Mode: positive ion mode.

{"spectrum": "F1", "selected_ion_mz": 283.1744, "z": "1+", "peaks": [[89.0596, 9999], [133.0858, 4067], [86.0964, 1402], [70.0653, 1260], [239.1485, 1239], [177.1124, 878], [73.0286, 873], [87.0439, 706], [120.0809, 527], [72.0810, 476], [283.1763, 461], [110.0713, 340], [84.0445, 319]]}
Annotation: By mass alone: 89.0596 C4H9O2+, 87.0439 C4H7O2+, 86.0964 C5H12N+, 73.0286 C3H5O2+, 70.0653 C4H8N+. Often a marker: 89.0596 (polyethylene glycol unit); isomers are possible. No confident formula. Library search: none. RT = 1.7 min

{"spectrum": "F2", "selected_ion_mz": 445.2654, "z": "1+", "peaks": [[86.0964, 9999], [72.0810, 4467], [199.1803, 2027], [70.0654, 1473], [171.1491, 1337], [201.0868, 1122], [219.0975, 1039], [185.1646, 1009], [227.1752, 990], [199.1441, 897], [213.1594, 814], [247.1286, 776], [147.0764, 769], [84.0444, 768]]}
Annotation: [M+H]+ of C20H36N4O7; a weak lead is CCC(C)C(NC(=O)C(N)CC(C)C)C(=O)NC(C)C(=O)NC(CCC(=O)O)C(=O)O or something close to it. Estimated probability 0.52. RT = 1.7 min.
Peak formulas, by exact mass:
- 70.0654: C4H8N+
- 72.0810: C4H10N+
- 84.0444: C4H6NO+
- 86.0964: C5H12N+
- 147.0764: C5H11N2O3+
- 171.1491: C9H19N2O+
- 185.1646: C10H21N2O+
- 199.1441: C10H19N2O2+
- 199.1803: C11H23N2O+
- 201.0868: C8H13N2O4+
- 213.1594: C11H21N2O2+
- 219.0975: C8H15N2O5+
- 227.1752: C12H23N2O2+
- 247.1286: C10H19N2O5+

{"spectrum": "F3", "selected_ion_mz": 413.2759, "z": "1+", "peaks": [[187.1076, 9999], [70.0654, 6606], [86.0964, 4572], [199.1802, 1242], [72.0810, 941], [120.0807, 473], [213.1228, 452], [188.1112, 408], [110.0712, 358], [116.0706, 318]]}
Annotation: [M+H]+ of C20H36N4O5; a weak lead is CCC(C)C(NC(=O)C(N)CC(C)C)C(=O)N1CCCC1C(=O)NC(C)C(=O)O or something close to it. Class: Polypeptides. Estimated probability 0.52. RT = 1.7 min.
Peak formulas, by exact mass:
- 70.0654: C4H8N+
- 72.0810: C4H10N+
- 86.0964: C5H12N+
- 120.0807: C8H10N+
- 187.1076: C8H15N2O3+
- 199.1802: C11H23N2O+
- 213.1228: C10H17N2O3+
Possible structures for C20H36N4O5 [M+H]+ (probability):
- CCC(C)C(NC(=O)C(N)CC(C)C)C(=O)N1CCCC1C(=O)NC(C)C(=O)O: 18%
- CCC(C)C(N)C(=O)NC(C(=O)N1CCCC1C(=O)NC(C)C(=O)O)C(C)CC (in silico): 6%
- other: 76%

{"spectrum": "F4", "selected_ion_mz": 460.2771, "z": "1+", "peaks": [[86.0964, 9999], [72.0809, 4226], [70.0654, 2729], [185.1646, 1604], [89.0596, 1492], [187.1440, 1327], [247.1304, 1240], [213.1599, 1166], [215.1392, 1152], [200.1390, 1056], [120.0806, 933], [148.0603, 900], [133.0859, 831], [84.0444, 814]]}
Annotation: Likely formula C20H37N5O7 ([M+H]+, ion C20H38N5O7+). A better scan would help confirm this. Estimated probability 0.79. RT = 1.7 min.
Peak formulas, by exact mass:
- 70.0654: C4H8N+
- 72.0809: C4H10N+
- 84.0444: C4H6NO+
- 86.0964: C5H12N+
- 89.0596: C4H9O2+
- 120.0806: C8H10N+
- 133.0859: C6H13O3+
- 148.0603: C5H10NO4+
- 185.1646: C10H21N2O+
- 187.1440: C9H19N2O2+
- 200.1390: C9H18N3O2+
- 213.1599: C11H21N2O2+
- 215.1392: C10H19N2O3+
- 247.1304: C13H17N3O2+•

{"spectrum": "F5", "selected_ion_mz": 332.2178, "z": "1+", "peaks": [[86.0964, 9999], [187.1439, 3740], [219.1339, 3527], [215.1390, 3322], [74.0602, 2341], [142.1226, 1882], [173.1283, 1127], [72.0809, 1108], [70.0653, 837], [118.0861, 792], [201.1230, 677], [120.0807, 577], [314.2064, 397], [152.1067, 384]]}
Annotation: [M+H]+ of C15H29N3O5; a weak lead is Ile-Thr-Val, CCC(C)C(N)C(=O)NC(C(=O)NC(C(=O)O)C(C)C)C(C)O or something close to it. Class: Polypeptides. Estimated probability 0.52. RT = 1.7 min.
Peak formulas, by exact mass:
- 70.0653: C4H8N+
- 72.0809: C4H10N+
- 74.0602: C3H8NO+
- 86.0964: C5H12N+
- 118.0861: C5H12NO2+
- 120.0807: C8H10N+
- 142.1226: C8H16NO+
- 173.1283: C8H17N2O2+
- 187.1439: C9H19N2O2+
- 201.1230: C9H17N2O3+
- 215.1390: C10H19N2O3+
- 219.1339: C9H19N2O4+
Possible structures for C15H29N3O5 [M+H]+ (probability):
- Ile-Thr-Val, CCC(C)C(N)C(=O)NC(C(=O)NC(C(=O)O)C(C)C)C(C)O: 41%
- Leu-Thr-Val, CC(C)CC(N)C(=O)NC(C(=O)NC(C(=O)O)C(C)C)C(C)O: 7%
- other: 52%

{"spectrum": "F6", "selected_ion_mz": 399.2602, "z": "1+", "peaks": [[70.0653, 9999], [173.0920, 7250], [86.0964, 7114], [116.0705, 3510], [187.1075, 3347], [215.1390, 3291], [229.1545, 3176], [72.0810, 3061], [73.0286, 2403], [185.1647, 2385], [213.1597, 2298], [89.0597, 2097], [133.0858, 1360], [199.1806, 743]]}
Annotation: Likely formula C19H34N4O5 ([M+H]+, ion C19H35N4O5+). Estimated probability 0.80. RT = 1.7 min.
Peak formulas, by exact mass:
- 70.0653: C4H8N+
- 72.0810: C4H10N+
- 73.0286: C3H5O2+
- 86.0964: C5H12N+
- 116.0705: C5H10NO2+
- 173.0920: C7H13N2O3+
- 185.1647: C10H21N2O+
- 187.1075: C8H15N2O3+
- 199.1806: C11H23N2O+
- 213.1597: C11H21N2O2+
- 215.1390: C10H19N2O3+
- 229.1545: C11H21N2O3+

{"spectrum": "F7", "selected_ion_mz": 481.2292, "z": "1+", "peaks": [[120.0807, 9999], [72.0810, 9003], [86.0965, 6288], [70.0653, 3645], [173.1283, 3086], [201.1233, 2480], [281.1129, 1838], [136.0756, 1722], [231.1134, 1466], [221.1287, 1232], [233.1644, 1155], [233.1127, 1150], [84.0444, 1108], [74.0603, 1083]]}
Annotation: Likely formula C22H32N4O8 ([M+H]+, ion C22H33N4O8+). Class: Polypeptides. Estimated probability 0.83. RT = 1.7 min.
Peak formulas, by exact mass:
- 70.0653: C4H8N+
- 72.0810: C4H10N+
- 74.0603: C3H8NO+
- 84.0444: C4H6NO+
- 86.0965: C5H12N+
- 120.0807: C8H10N+
- 136.0756: C8H10NO+
- 173.1283: C8H17N2O2+
- 201.1233: C9H17N2O3+
- 221.1287: C12H17N2O2+
- 231.1134: C13H15N2O2+
- 233.1127: C9H17N2O5+
- 233.1644: C14H21N2O+
- 281.1129: C13H17N2O5+

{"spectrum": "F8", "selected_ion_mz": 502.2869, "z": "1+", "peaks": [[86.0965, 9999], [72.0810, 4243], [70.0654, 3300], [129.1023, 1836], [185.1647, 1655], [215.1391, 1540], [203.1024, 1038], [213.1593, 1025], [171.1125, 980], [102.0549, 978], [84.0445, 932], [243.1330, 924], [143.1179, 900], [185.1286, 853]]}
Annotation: Ion formula probably C22H40N5O8+. Estimated probability 0.68. RT = 1.8 min.
Peak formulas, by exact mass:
- 70.0654: C4H8N+
- 72.0810: C4H10N+
- 84.0445: C4H6NO+
- 86.0965: C5H12N+
- 102.0549: C4H8NO2+
- 129.1023: C6H13N2O+
- 143.1179: C7H15N2O+
- 171.1125: C8H15N2O2+
- 185.1286: C9H17N2O2+
- 185.1647: C10H21N2O+
- 203.1024: C8H15N2O4+
- 213.1593: C11H21N2O2+
- 215.1391: C10H19N2O3+
- 243.1330: C11H19N2O4+

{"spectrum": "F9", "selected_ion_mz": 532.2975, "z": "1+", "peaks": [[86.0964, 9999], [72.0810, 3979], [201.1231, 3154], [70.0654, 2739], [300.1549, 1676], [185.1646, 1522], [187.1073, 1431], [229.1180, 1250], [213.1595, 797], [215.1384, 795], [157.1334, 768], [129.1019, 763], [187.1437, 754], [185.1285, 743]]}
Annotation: Ion formula probably C23H42N5O9+. Estimated probability 0.61. RT = 1.8 min.
Peak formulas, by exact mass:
- 70.0654: C4H8N+
- 72.0810: C4H10N+
- 86.0964: C5H12N+
- 129.1019: C6H13N2O+
- 157.1334: C8H17N2O+
- 185.1285: C9H17N2O2+
- 185.1646: C10H21N2O+
- 187.1073: C8H15N2O3+
- 187.1437: C9H19N2O2+
- 201.1231: C9H17N2O3+
- 213.1595: C11H21N2O2+
- 215.1384: C10H19N2O3+
- 229.1180: C10H17N2O4+
- 300.1549: C13H22N3O5+

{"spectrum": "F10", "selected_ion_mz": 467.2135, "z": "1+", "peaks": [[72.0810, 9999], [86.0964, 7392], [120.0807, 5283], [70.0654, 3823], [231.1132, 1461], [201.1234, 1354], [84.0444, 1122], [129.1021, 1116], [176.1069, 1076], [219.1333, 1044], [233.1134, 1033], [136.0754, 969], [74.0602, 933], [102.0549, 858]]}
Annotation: Likely formula C21H30N4O8 ([M+H]+, ion C21H31N4O8+). Class: Polypeptides. Estimated probability 0.87. RT = 1.8 min.
Peak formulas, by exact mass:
- 70.0654: C4H8N+
- 72.0810: C4H10N+
- 74.0602: C3H8NO+
- 84.0444: C4H6NO+
- 86.0964: C5H12N+
- 102.0549: C4H8NO2+
- 120.0807: C8H10N+
- 129.1021: C6H13N2O+
- 136.0754: C8H10NO+
- 176.1069: C11H14NO+
- 201.1234: C9H17N2O3+
- 219.1333: C9H19N2O4+
- 231.1132: C13H15N2O2+
- 233.1134: C9H17N2O5+
Possible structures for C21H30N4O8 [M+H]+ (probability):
- CC(C)C(NC(=O)C(CC(=O)O)NC(=O)C(N)Cc1ccccc1)C(=O)NC(CO)C(=O)O (in silico): 19%
- other: 81%

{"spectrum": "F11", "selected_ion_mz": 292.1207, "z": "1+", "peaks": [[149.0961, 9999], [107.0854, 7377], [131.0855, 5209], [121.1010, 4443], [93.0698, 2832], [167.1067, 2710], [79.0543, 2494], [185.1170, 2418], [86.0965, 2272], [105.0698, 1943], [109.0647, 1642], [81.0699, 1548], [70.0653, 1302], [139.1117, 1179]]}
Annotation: Tentatively the lipid FA 10:2;O amide of taurine (C12H21NO5S, [M+H]+). Estimated probability 0.51. RT = 1.8 min.
Peak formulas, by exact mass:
- 70.0653: C4H8N+
- 79.0543: C6H7+
- 81.0699: C6H9+
- 86.0965: C5H12N+
- 93.0698: C7H9+
- 105.0698: C8H9+
- 107.0854: C8H11+
- 109.0647: C7H9O+
- 121.1010: C9H13+
- 131.0855: C10H11+
- 139.1117: C9H15O+
- 149.0961: C10H13O+
- 167.1067: C10H15O2+
- 185.1170: C10H17O3+

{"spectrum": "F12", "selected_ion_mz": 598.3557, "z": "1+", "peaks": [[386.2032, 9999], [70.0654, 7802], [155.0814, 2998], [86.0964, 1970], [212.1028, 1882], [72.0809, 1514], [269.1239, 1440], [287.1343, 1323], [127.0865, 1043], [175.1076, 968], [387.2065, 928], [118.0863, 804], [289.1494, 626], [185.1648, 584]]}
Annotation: By mass alone: 118.0863 C5H12NO2+, 86.0964 C5H12N+, 72.0809 C4H10N+, 70.0654 C4H8N+. Often a marker: 86.0964 (leucine or isoleucine immonium), 70.0654 (proline immonium); isomers are possible. No confident formula. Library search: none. RT = 1.8 min

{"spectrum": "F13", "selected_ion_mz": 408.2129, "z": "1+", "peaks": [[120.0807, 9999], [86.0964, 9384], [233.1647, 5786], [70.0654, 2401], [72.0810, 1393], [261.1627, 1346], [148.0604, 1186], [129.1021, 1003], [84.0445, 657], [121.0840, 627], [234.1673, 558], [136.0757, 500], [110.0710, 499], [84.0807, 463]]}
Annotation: Likely formula C20H29N3O6 ([M+H]+, ion C20H30N3O6+). Class: Polypeptides. Estimated probability 0.97. RT = 1.8 min.
Peak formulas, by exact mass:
- 70.0654: C4H8N+
- 72.0810: C4H10N+
- 84.0445: C4H6NO+
- 84.0807: C5H10N+
- 86.0964: C5H12N+
- 110.0710: C5H8N3+
- 120.0807: C8H10N+
- 129.1021: C6H13N2O+
- 136.0757: C8H10NO+
- 148.0604: C5H10NO4+
- 233.1647: C14H21N2O+
Possible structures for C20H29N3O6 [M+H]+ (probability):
- Leu-Phe-Glu, CC(C)CC(N)C(=O)NC(Cc1ccccc1)C(=O)NC(CCC(=O)O)C(=O)O: 28%
- Ile-Phe-Glu, CCC(C)C(N)C(=O)NC(Cc1ccccc1)C(=O)NC(CCC(=O)O)C(=O)O: 17%
- other: 55%

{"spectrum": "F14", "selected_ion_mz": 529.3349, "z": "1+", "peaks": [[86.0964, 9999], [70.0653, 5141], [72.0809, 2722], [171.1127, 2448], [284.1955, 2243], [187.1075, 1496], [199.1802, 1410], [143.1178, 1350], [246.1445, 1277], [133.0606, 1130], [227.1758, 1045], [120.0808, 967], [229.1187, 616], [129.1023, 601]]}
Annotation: Ion formula probably C24H45N6O7+. A better scan would help confirm this. Estimated probability 0.69. RT = 1.8 min.
Peak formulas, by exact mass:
- 70.0653: C4H8N+
- 72.0809: C4H10N+
- 86.0964: C5H12N+
- 120.0808: C8H10N+
- 129.1023: C6H13N2O+
- 133.0606: C4H9N2O3+
- 143.1178: C7H15N2O+
- 171.1127: C8H15N2O2+
- 187.1075: C8H15N2O3+
- 199.1802: C11H23N2O+
- 227.1758: C12H23N2O2+
- 246.1445: C10H20N3O4+

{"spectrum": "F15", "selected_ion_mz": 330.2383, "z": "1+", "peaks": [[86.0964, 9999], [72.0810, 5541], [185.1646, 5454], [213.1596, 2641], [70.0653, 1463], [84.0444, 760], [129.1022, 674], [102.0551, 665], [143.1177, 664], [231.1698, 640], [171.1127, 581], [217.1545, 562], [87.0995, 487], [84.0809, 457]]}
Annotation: Likely formula C16H31N3O4 ([M+H]+, ion C16H32N3O4+). Estimated probability 0.98. RT = 1.8 min.
Peak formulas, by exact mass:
- 70.0653: C4H8N+
- 72.0810: C4H10N+
- 84.0444: C4H6NO+
- 84.0809: C5H10N+
- 86.0964: C5H12N+
- 102.0551: C4H8NO2+
- 129.1022: C6H13N2O+
- 143.1177: C7H15N2O+
- 171.1127: C8H15N2O2+
- 185.1646: C10H21N2O+
- 213.1596: C11H21N2O2+
- 217.1545: C10H21N2O3+
- 231.1698: C11H23N2O3+
Possible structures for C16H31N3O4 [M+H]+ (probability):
- Leu-Val-Val, CC(C)CC(N)C(=O)NC(C(=O)NC(C(=O)O)C(C)C)C(C)C: 11%
- Ile-Val-Val, CCC(C)C(N)C(=O)NC(C(=O)NC(C(=O)O)C(C)C)C(C)C: 5%
- Val-Ile-Val, CCC(C)C(NC(=O)C(N)C(C)C)C(=O)NC(C(=O)O)C(C)C: 5%
- Val-Leu-Val, CC(C)CC(NC(=O)C(N)C(C)C)C(=O)NC(C(=O)O)C(C)C: 3%
- other: 76%

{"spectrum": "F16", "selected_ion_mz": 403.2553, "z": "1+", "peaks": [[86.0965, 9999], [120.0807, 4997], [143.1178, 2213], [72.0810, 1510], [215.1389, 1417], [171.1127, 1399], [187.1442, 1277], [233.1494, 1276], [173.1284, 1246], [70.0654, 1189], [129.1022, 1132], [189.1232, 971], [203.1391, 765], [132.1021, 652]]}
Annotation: Likely formula C18H34N4O6 ([M+H]+, ion C18H35N4O6+). A better scan would help confirm this. Estimated probability 0.91. RT = 1.9 min.
Peak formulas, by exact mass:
- 70.0654: C4H8N+
- 72.0810: C4H10N+
- 86.0965: C5H12N+
- 120.0807: C8H10N+
- 129.1022: C6H13N2O+
- 132.1021: C6H14NO2+
- 143.1178: C7H15N2O+
- 171.1127: C8H15N2O2+
- 173.1284: C8H17N2O2+
- 187.1442: C9H19N2O2+
- 189.1232: C8H17N2O3+
- 203.1391: C9H19N2O3+
- 215.1389: C10H19N2O3+
- 233.1494: C10H21N2O4+

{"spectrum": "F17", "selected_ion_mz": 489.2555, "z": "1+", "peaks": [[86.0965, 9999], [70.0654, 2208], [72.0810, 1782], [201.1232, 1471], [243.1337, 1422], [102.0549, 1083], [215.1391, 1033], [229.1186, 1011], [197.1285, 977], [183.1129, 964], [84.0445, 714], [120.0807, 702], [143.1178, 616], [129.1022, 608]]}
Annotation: Likely formula C21H36N4O9 ([M+H]+, ion C21H37N4O9+). A better scan would help confirm this. Estimated probability 0.90. RT = 1.9 min.
Peak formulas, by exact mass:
- 70.0654: C4H8N+
- 72.0810: C4H10N+
- 84.0445: C4H6NO+
- 86.0965: C5H12N+
- 102.0549: C4H8NO2+
- 120.0807: C8H10N+
- 129.1022: C6H13N2O+
- 143.1178: C7H15N2O+
- 183.1129: C9H15N2O2+
- 197.1285: C10H17N2O2+
- 201.1232: C9H17N2O3+
- 215.1391: C10H19N2O3+
- 229.1186: C10H17N2O4+
- 243.1337: C11H19N2O4+

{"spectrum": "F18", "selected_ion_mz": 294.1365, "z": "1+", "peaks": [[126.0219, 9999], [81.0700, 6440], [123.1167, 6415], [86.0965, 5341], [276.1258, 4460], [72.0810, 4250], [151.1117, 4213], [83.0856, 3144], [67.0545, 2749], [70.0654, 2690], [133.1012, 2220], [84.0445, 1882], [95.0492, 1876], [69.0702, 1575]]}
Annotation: Likely formula C12H23NO5S ([M+H]+, ion C12H24NO5S+). Estimated probability 0.88. RT = 1.9 min.
Peak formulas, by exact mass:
- 67.0545: C5H7+
- 69.0702: C5H9+
- 70.0654: C4H8N+
- 72.0810: C4H10N+
- 81.0700: C6H9+
- 83.0856: C6H11+
- 84.0445: C4H6NO+
- 86.0965: C5H12N+
- 95.0492: C6H7O+
- 123.1167: C9H15+
- 126.0219: C2H8NO3S+
- 133.1012: C10H13+
- 151.1117: C10H15O+
- 276.1258: C12H22NO4S+

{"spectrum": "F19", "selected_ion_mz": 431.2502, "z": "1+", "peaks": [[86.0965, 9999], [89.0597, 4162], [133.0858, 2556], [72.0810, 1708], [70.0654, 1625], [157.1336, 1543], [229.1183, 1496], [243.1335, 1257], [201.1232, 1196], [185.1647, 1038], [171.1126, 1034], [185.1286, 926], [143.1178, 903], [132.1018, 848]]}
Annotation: Likely formula C19H34N4O7 ([M+H]+, ion C19H35N4O7+). A better scan would help confirm this. Estimated probability 0.87. RT = 1.9 min.
Peak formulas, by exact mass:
- 70.0654: C4H8N+
- 72.0810: C4H10N+
- 86.0965: C5H12N+
- 89.0597: C4H9O2+
- 132.1018: C6H14NO2+
- 133.0858: C6H13O3+
- 143.1178: C7H15N2O+
- 157.1336: C8H17N2O+
- 171.1126: C8H15N2O2+
- 185.1286: C9H17N2O2+
- 185.1647: C10H21N2O+
- 201.1232: C9H17N2O3+
- 229.1183: C10H17N2O4+
- 243.1335: C11H19N2O4+

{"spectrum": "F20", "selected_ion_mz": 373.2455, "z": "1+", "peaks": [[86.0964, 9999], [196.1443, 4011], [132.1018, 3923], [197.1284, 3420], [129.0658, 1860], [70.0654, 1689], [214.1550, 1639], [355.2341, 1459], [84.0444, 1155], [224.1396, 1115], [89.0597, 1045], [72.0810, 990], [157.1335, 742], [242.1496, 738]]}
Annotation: Likely formula C17H32N4O5 ([M+H]+, ion C17H33N4O5+). A better scan would help confirm this. Estimated probability 0.80. RT = 1.9 min.
Peak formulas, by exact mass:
- 70.0654: C4H8N+
- 72.0810: C4H10N+
- 84.0444: C4H6NO+
- 86.0964: C5H12N+
- 129.0658: C5H9N2O2+
- 132.1018: C6H14NO2+
- 157.1335: C8H17N2O+
- 196.1443: C10H18N3O+
- 197.1284: C10H17N2O2+
- 214.1550: C10H20N3O2+
- 224.1396: C11H18N3O2+
- 242.1496: C11H20N3O3+
- 355.2341: C17H31N4O4+

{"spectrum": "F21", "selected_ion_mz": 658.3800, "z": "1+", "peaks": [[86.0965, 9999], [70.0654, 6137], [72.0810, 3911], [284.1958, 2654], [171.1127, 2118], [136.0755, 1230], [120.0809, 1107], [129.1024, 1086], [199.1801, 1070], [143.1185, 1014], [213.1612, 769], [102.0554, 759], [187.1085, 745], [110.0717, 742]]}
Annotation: By mass alone: 143.1185 C7H15N2O+, 129.1024 C6H13N2O+, 120.0809 C8H10N+, 102.0554 C4H8NO2+, 86.0965 C5H12N+, 72.0810 C4H10N+, 70.0654 C4H8N+. Often a marker: 86.0965 (leucine or isoleucine immonium), 70.0654 (proline immonium); isomers are possible. No confident formula. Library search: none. RT = 1.9 min

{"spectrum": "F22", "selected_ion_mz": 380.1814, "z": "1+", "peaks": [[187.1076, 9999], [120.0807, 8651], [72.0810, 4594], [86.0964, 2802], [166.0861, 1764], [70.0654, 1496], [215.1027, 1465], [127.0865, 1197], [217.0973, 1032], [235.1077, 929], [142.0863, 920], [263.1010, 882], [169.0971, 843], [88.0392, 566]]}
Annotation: [M+H]+ of C18H25N3O6; a weak lead is Asp-Val-Phe, CC(C)C(NC(=O)C(N)CC(=O)O)C(=O)NC(Cc1ccccc1)C(=O)O or something close to it. Class: Polypeptides. Estimated probability 0.65. RT = 1.9 min.
Peak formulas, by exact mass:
- 70.0654: C4H8N+
- 72.0810: C4H10N+
- 86.0964: C5H12N+
- 88.0392: C3H6NO2+
- 120.0807: C8H10N+
- 127.0865: C6H11N2O+
- 142.0863: C7H12NO2+
- 166.0861: C9H12NO2+
- 169.0971: C8H13N2O2+
- 187.1076: C8H15N2O3+
- 215.1027: C9H15N2O4+
- 217.0973: C12H13N2O2+
- 235.1077: C12H15N2O3+
Possible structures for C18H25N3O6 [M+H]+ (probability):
- Asp-Val-Phe, CC(C)C(NC(=O)C(N)CC(=O)O)C(=O)NC(Cc1ccccc1)C(=O)O: 65%
- other: 35%

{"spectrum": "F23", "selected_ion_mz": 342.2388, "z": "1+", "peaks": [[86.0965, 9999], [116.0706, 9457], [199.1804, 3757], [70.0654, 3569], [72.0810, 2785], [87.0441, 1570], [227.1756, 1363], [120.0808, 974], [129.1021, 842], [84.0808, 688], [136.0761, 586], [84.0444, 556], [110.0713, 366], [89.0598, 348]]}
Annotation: [M+H]+ of C17H31N3O4; a weak lead is Ile-Ile-Pro, CCC(C)C(N)C(=O)NC(C(=O)N1CCCC1C(=O)O)C(C)CC or something close to it. Class: Carboxylic acids and derivatives. Estimated probability 0.52. RT = 1.9 min.
Peak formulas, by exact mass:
- 70.0654: C4H8N+
- 72.0810: C4H10N+
- 84.0444: C4H6NO+
- 84.0808: C5H10N+
- 86.0965: C5H12N+
- 87.0441: C4H7O2+
- 116.0706: C5H10NO2+
- 120.0808: C8H10N+
- 129.1021: C6H13N2O+
- 136.0761: C8H10NO+
- 199.1804: C11H23N2O+
- 227.1756: C12H23N2O2+
Possible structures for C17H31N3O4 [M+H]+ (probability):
- Ile-Ile-Pro, CCC(C)C(N)C(=O)NC(C(=O)N1CCCC1C(=O)O)C(C)CC: 25%
- Ile-Leu-Pro, CCC(C)C(N)C(=O)NC(CC(C)C)C(=O)N1CCCC1C(=O)O: 8%
- Leu-Ile-Pro, CCC(C)C(NC(=O)C(N)CC(C)C)C(=O)N1CCCC1C(=O)O: 5%
- Leu-Leu-Pro, CC(C)CC(N)C(=O)NC(CC(C)C)C(=O)N1CCCC1C(=O)O: 5%
- other: 57%

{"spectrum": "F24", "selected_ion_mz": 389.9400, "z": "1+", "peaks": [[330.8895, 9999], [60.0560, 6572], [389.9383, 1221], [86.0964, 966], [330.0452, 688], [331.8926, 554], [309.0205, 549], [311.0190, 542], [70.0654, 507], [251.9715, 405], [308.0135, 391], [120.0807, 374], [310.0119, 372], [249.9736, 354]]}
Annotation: By mass alone: 86.0964 C5H12N+, 70.0654 C4H8N+. Tentative formulas, best first: C13H11BrCl2N3O2+ (63% of fragment height). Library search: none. RT = 2.0 min

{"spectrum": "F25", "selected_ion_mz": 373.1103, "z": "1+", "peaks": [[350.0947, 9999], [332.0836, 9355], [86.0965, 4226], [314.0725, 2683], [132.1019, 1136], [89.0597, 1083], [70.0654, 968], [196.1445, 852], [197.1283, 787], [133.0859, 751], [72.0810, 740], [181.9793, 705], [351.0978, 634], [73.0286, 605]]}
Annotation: By mass alone: 133.0859 C6H13O3+, 132.1019 C6H14NO2+, 89.0597 C4H9O2+, 86.0965 C5H12N+, 73.0286 C3H5O2+, 72.0810 C4H10N+, 70.0654 C4H8N+. Often a marker: 86.0965 (leucine or isoleucine immonium); isomers are possible. No confident formula. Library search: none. RT = 2.0 min

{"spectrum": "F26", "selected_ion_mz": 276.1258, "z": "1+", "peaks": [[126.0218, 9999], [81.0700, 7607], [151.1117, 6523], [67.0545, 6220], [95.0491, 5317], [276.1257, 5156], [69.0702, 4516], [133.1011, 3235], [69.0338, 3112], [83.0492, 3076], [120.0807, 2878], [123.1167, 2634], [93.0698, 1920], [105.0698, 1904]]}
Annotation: Tentatively the lipid FA 10:2 amide of taurine (C12H21NO4S, [M+H]+). Estimated probability 0.56. RT = 2.0 min.
Peak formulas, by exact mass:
- 67.0545: C5H7+
- 69.0338: C4H5O+
- 69.0702: C5H9+
- 81.0700: C6H9+
- 83.0492: C5H7O+
- 93.0698: C7H9+
- 95.0491: C6H7O+
- 105.0698: C8H9+
- 120.0807: C8H10N+
- 123.1167: C9H15+
- 126.0218: C2H8NO3S+
- 133.1011: C10H13+
- 151.1117: C10H15O+
- 276.1257: C12H22NO4S+ precursor

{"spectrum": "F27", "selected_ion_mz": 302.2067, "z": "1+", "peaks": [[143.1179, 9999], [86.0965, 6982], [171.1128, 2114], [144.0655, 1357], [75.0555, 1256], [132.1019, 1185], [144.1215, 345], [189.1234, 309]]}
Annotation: [M+H]+ of C14H27N3O4; a weak lead is Gly-Leu-Ile, CCC(C)C(NC(=O)C(CC(C)C)NC(=O)CN)C(=O)O or something close to it. Estimated probability 0.50. RT = 2.0 min.
Peak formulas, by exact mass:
- 75.0555: C2H7N2O+
- 86.0965: C5H12N+
- 132.1019: C6H14NO2+
- 143.1179: C7H15N2O+
- 144.0655: C6H10NO3+
- 171.1128: C8H15N2O2+
Possible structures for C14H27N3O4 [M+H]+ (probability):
- Gly-Ile-Ile, CCC(C)C(NC(=O)C(NC(=O)CN)C(C)CC)C(=O)O: 17%
- Gly-Leu-Ile, CCC(C)C(NC(=O)C(CC(C)C)NC(=O)CN)C(=O)O: 5%
- Gly-Ile-Leu, CCC(C)C(NC(=O)CN)C(=O)NC(CC(C)C)C(=O)O: 4%
- other: 74%

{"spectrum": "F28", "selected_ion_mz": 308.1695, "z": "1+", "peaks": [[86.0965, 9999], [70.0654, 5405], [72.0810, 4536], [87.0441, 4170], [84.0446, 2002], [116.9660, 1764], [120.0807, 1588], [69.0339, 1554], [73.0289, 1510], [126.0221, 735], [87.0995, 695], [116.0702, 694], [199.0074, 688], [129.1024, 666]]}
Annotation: Ion formula probably C13H26NO7+. Estimated probability 0.59. RT = 2.0 min.
Peak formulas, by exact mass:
- 69.0339: C4H5O+
- 70.0654: C4H8N+
- 72.0810: C4H10N+
- 73.0289: C3H5O2+
- 84.0446: C4H6NO+
- 86.0965: C5H12N+
- 87.0441: C4H7O2+
- 116.0702: C5H10NO2+
- 120.0807: C8H10N+

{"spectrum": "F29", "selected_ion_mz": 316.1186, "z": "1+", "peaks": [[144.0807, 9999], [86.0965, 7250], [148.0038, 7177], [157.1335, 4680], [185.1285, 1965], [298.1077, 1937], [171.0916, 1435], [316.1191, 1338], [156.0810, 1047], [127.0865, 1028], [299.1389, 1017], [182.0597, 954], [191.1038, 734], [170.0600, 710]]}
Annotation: Mass differences fit H2O to 298.1077. By mass alone: 171.0916 C11H11N2+, 157.1335 C8H17N2O+, 156.0810 C11H10N+, 144.0807 C10H10N+, 86.0965 C5H12N+. Often a marker: 86.0965 (leucine or isoleucine immonium); isomers are possible. No confident formula. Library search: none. RT = 2.0 min

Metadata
Source given for the study: environmental samples
MS platform: Q Exactive
Study design: Untargeted LC-MS/MS metabolomics of environmental samples from the Earth Microbiome Project 500 (EMP500) sample set. The runs are samples spread over plates, plus blanks, washes and standard mixes.
Preparation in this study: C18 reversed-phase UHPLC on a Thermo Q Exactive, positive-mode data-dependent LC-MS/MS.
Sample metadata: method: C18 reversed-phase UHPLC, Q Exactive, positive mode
Study: EMP 500 Metabolomics
